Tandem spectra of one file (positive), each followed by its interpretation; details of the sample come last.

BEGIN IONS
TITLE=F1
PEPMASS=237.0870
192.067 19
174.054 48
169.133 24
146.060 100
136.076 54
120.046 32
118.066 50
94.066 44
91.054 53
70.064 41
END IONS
Tentatively Formylkynurenine, NC(CC(=O)c1ccccc1NC=O)C(=O)O (C11H12N2O4, [M+H]+). Confidence 0.56. Eluted at 4.6 min.
Assigned peaks: 146.060 C9H8NO+ (C2H5NO3 lost); 136.076 C8H10NO+; 118.066 C8H8N+; 94.066 C6H8N+; 91.054 C7H7+; 70.064 C4H8N+
Possible structures for C11H12N2O4 [M+H]+ (probability): Formylkynurenine, NC(CC(=O)c1ccccc1NC=O)C(=O)O (0.56); 4-(2-aminophenyl)-2-formamido-4-oxobutanoic acid, Nc1ccccc1C(=O)CC(NC=O)C(=O)O (0.10); none of these (0.34)

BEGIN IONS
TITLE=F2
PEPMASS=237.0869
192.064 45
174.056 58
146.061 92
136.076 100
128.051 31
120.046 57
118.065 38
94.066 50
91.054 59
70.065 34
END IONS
Tentatively Formylkynurenine, NC(CC(=O)c1ccccc1NC=O)C(=O)O (C11H12N2O4, [M+H]+). Confidence 0.59. Eluted at 4.6 min.
Assigned peaks: 174.056 C10H8NO2+ (CH5NO2 lost); 146.061 C9H8NO+ (C2H5NO3 lost); 136.076 C8H10NO+; 118.065 C8H8N+; 94.066 C6H8N+; 91.054 C7H7+; 70.065 C4H8N+
Possible structures for C11H12N2O4 [M+H]+ (probability): Formylkynurenine, NC(CC(=O)c1ccccc1NC=O)C(=O)O (0.59); 4-(2-aminophenyl)-2-formamido-4-oxobutanoic acid, Nc1ccccc1C(=O)CC(NC=O)C(=O)O (0.10); none of these (0.31)

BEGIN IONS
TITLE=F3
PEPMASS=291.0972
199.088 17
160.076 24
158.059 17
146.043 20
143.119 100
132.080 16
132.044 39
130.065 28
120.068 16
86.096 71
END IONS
Ion formula probably C14H15N2O5+. Eluted at 4.6 min.

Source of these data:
Organism: Pseudomonas aeruginosa
MS platform: timsTOF Pro
This injection: medium: LB medium; time: grown to OD600 about 2; method: reversed-phase C18 LC-MS, ESI positive, timsTOF Pro; strain: isolate MHH17546; extract: methanol; material: bacterial cell pellet
Study: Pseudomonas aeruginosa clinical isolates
